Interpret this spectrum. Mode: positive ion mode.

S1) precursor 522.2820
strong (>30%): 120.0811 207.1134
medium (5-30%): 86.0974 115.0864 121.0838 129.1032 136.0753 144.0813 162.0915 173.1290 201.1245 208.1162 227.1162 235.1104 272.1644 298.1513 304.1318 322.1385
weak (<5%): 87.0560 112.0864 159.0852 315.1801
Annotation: Best ion formula, uncertain: C29H41NNaO6+. This spectrum alone may not be enough to confirm it. tR 214 s.

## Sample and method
Species: Homo sapiens
Mass spectrometer: maXis
Preparation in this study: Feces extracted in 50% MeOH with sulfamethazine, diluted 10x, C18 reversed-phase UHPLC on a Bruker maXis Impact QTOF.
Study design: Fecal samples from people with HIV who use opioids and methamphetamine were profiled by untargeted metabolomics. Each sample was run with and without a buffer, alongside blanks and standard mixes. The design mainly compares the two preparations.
Method: C18 RP-UHPLC, Bruker maXis Impact
Treatment: with buffer
Extract: 50% methanol
Material: feces
Clinical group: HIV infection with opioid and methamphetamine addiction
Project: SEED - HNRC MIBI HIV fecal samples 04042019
